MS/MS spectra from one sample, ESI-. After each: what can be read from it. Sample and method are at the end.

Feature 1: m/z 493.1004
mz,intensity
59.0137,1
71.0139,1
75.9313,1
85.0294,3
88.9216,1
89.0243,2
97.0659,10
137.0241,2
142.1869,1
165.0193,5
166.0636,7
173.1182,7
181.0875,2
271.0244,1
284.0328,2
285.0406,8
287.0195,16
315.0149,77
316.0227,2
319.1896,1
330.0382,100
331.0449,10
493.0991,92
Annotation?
Tentatively Laricitrin 3-O-glucoside, COc1cc(-c2oc3cc(O)cc(O)c3c(=O)c2OC2OC(CO)C(O)C(O)C2O)cc(O)c1O or a related isomer (C22H22O13, [M-H]-). Class: Flavonoids. (p = 0.52). Energy setting: 27.5.
Annotated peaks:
- 493.0991: C22H21O13- (precursor)
- 330.0382: C16H10O8-•
- 285.0406: C15H9O6-
- 165.0193: C8H5O4-
- 97.0659: C6H9O-
Ranked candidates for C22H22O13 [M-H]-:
- 0.35 Laricitrin 3-O-glucoside, COc1cc(-c2oc3cc(O)cc(O)c3c(=O)c2OC2OC(CO)C(O)C(O)C2O)cc(O)c1O
- 0.65 other

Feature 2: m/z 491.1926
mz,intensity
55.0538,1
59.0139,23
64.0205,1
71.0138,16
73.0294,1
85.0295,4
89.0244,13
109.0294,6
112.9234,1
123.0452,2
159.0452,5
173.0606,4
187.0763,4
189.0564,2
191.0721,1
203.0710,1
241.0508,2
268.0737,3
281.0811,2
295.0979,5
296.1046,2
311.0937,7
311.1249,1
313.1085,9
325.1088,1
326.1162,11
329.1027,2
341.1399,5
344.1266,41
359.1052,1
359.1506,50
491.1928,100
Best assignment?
Tentatively Schizandriside, COc1cc(C2c3cc(O)c(OC)cc3CC(CO)C2COC2OCC(O)C(O)C2O)ccc1O or a related isomer (C25H32O10, [M-H]-). Class: Lignan glycosides. (p = 0.52). Energy setting: 27.5.
Annotated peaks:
- 491.1928: C25H31O10- (precursor)
- 359.1506: C20H23O6-
- 344.1266: C19H20O6-•
- 341.1399: C20H21O5-
- 329.1027: C18H17O6-
- 326.1162: C19H18O5-•
- 313.1085: C18H17O5-
- 311.0937: C18H15O5-
- 295.0979: C18H15O4-
- 241.0508: C14H9O4-
- 187.0763: C12H11O2-
- 173.0606: C11H9O2-
- 159.0452: C10H7O2-
- 109.0294: C6H5O2-
- 89.0244: C3H5O3-
- 85.0295: C4H5O2-
- 71.0138: C3H3O2-
- 59.0139: C2H3O2-
Ranked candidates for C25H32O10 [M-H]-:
- 0.20 Schizandriside, COc1cc(C2c3cc(O)c(OC)cc3CC(CO)C2COC2OCC(O)C(O)C2O)ccc1O
- 0.06 Isolariciresinol 9'-O-arabinofuranoside, COc1cc(C2c3cc(O)c(OC)cc3CC(CO)C2COC2OC(CO)C(O)C2O)ccc1O
- 0.74 other

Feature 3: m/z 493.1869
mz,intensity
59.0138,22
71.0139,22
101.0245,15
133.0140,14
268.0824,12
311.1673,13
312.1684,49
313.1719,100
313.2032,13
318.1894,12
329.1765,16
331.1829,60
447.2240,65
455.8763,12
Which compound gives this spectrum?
Low-mass fragments fit 101.0245 C4H5O3-, 71.0139 C3H3O2-, 59.0138 C2H3O2-. No confident formula. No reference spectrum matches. Energy setting: 27.5.

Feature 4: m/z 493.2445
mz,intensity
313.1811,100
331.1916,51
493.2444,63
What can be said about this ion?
Likely formula C26H38O9 ([M-H]-, ion C26H37O9-). (p = 0.90). Energy setting: 27.5.
Annotated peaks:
- 493.2444: C26H37O9- (precursor)
- 331.1916: C20H27O4-
- 313.1811: C20H25O3-

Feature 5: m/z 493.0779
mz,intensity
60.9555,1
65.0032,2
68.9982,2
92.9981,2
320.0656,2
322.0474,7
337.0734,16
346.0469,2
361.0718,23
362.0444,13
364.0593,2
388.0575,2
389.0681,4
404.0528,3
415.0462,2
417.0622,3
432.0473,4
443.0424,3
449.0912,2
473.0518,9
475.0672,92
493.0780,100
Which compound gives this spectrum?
Likely formula C25H18O11 ([M-H]-, ion C25H17O11-). (p = 0.89). Energy setting: 27.5.
Annotated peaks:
- 493.0780: C25H17O11- (precursor)
- 475.0672: C25H15O10- loss of H2O
- 361.0718: C21H13O6-
Ranked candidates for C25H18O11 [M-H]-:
- 0.30 11-O-Demethyl-7-methoxypradinone II, COc1c2c(c(O)c3c1C(O)C(O)c1cc(C)c(C(=O)O)c(O)c1-3)C(=O)c1cc(O)cc(O)c1C2=O
- 0.05 COC1=CC(=O)c2c(O)c3c(c(O)c2C1=O)OC1(C3)CC(O)c2cc3cc(C)oc(=O)c3c(O)c2O1
- 0.03 COc1cc(C=CC(=O)O)c(-c2c(O)cc3oc(-c4ccc(O)c(O)c4)c(O)c(=O)c3c2O)cc1O
- 0.03 COC1=CC(=O)c2c(O)c3c(c(O)c2C1=O)OC1(CCc2cc4cc(C)oc(=O)c4c(O)c2O1)C3O
- 0.59 other

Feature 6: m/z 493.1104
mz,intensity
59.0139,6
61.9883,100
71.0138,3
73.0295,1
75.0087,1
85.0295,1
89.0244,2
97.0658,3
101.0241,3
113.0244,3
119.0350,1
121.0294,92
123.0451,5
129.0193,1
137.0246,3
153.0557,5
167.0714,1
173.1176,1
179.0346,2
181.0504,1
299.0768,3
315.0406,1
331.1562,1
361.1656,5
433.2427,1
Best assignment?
Candidate ion formulas, none certain: C21H21N2O12-, score 0.78. If C21H21N2O12-: peaks explained: 153.0557 C8H9O3-, 123.0451 C7H7O2-, 121.0294 C7H5O2-, 59.0139 C2H3O2-. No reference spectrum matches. Energy setting: 27.5.

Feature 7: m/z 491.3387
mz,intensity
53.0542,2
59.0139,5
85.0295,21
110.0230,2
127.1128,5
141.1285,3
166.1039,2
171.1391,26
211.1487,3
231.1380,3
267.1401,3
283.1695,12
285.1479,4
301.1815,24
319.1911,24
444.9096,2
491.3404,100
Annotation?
Best ion formula, uncertain: C29H47O6-. (p = 0.83). Energy setting: 27.5.
Annotated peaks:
- 491.3404: C29H47O6- (precursor)
- 319.1911: C19H27O4-
- 301.1815: C19H25O3-
- 267.1401: C18H19O2-
- 211.1487: C16H19-
- 171.1391: C10H19O2-
- 141.1285: C9H17O-
- 127.1128: C8H15O-
- 85.0295: C4H5O2-
- 59.0139: C2H3O2-

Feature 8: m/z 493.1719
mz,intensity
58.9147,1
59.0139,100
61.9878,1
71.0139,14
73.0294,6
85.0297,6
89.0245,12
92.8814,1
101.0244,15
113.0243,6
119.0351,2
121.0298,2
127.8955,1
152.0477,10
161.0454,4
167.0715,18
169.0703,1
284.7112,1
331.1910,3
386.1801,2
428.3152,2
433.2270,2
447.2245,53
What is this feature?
Best ion formula, uncertain: C24H29O11-. (p = 0.89). Energy setting: 27.5.
Annotated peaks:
- 167.0715: C9H11O3-
- 113.0243: C5H5O3-
- 101.0244: C4H5O3-
- 89.0245: C3H5O3-
- 85.0297: C4H5O2-
- 73.0294: C3H5O2-
- 71.0139: C3H3O2-
- 59.0139: C2H3O2-

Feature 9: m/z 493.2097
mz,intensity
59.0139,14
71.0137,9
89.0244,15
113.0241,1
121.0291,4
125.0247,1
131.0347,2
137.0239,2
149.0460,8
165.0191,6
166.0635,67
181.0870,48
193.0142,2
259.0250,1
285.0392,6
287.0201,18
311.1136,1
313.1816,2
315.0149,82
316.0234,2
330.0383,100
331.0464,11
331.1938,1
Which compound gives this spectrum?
Low-mass fragments fit 165.0191 C8H5O4-, 149.0460 C5H9O5-, 89.0244 C3H5O3-, 71.0137 C3H3O2-, 59.0139 C2H3O2-. No confident formula. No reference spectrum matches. Energy setting: 27.5.

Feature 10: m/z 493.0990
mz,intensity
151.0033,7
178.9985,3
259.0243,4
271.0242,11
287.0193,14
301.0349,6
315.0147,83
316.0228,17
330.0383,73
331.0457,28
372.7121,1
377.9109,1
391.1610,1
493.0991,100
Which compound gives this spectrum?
Tentatively Laricitrin 3-O-glucoside, COc1cc(-c2oc3cc(O)cc(O)c3c(=O)c2OC2OC(CO)C(O)C(O)C2O)cc(O)c1O or a related isomer (C22H22O13, [M-H]-). Class: Flavonoids. (p = 0.52). Energy setting: 27.5.
Annotated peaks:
- 493.0991: C22H21O13- (precursor)
- 331.0457: C16H11O8-
- 330.0383: C16H10O8-•
- 316.0228: C15H8O8-•
- 301.0349: C15H9O7-
- 259.0243: C13H7O6-
Ranked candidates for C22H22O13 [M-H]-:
- 0.35 Laricitrin 3-O-glucoside, COc1cc(-c2oc3cc(O)cc(O)c3c(=O)c2OC2OC(CO)C(O)C(O)C2O)cc(O)c1O
- 0.65 other

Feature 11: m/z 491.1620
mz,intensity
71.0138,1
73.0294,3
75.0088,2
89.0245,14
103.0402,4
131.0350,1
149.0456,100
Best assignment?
Low-mass fragments fit 149.0456 C5H9O5-, 89.0245 C3H5O3-. Candidate ion formulas, none certain: C30H23N2O5-, score 0.09. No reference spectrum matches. Energy setting: 27.5.

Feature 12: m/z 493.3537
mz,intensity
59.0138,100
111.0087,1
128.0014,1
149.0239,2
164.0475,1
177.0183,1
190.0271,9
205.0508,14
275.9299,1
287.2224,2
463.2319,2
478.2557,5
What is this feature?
Candidate ion formulas, none certain: C29H49O6-, score 0.88. The first would be C29H50O6 as [M-H]-. If C29H49O6-: peaks explained: 205.0508 C11H9O4-, 59.0138 C2H3O2-. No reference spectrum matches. Energy setting: 27.5.

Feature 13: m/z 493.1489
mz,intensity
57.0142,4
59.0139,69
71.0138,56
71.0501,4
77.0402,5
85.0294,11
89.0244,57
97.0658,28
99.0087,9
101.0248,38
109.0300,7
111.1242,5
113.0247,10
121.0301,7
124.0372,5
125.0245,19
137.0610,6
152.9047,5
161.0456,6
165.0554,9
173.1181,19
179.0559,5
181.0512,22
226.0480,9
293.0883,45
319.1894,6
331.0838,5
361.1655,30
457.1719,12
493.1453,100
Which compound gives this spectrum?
Losses from the precursor: HCl to 457.1719. Low-mass fragments fit 173.1181 C9H17O3-, 161.0456 C6H9O5-, 137.0610 C8H9O2-, 125.0245 C6H5O3-, 113.0247 C5H5O3-, 109.0300 C6H5O2-, 101.0248 C4H5O3-, 99.0087 C4H3O3-, 97.0658 C6H9O-, 89.0244 C3H5O3-, 85.0294 C4H5O2-, 77.0402 C6H5-, 71.0501 C4H7O-, 71.0138 C3H3O2-, 59.0139 C2H3O2-. No confident formula. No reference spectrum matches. Energy setting: 27.5.

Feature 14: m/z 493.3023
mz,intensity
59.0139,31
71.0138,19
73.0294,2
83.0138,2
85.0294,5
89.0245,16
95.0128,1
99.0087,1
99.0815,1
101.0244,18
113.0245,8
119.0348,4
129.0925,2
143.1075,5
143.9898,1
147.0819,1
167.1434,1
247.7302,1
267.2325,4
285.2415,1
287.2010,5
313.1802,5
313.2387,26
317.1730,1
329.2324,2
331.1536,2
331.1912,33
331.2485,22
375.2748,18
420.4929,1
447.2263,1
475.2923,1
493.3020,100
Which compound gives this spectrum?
Likely formula C24H46O10 ([M-H]-, ion C24H45O10-). (p = 0.94). Energy setting: 27.5.
Annotated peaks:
- 493.3020: C24H45O10- (precursor)
- 375.2748: C20H39O6-
- 331.2485: C18H35O5-
- 313.2387: C18H33O4-
- 267.2325: C17H31O2-
- 143.1075: C8H15O2-
- 129.0925: C7H13O2-
- 119.0348: C4H7O4-
- 113.0245: C5H5O3-
- 101.0244: C4H5O3-
- 89.0245: C3H5O3-
- 85.0294: C4H5O2-
- 83.0138: C4H3O2-
- 73.0294: C3H5O2-
- 71.0138: C3H3O2-
- 59.0139: C2H3O2-

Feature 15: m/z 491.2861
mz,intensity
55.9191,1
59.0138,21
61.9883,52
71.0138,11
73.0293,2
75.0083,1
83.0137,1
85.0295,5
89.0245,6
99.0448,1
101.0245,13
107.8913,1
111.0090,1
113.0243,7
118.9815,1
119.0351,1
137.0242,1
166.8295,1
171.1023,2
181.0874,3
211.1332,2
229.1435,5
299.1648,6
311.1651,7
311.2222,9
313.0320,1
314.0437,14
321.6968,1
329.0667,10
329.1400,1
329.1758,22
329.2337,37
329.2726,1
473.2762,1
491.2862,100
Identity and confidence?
Best ion formula, uncertain: C24H43O10-. Energy setting: 27.5.

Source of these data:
Species named by the depositors: Taxus wallichiana var. chinensis
MS platform: Q Exactive
Dataset: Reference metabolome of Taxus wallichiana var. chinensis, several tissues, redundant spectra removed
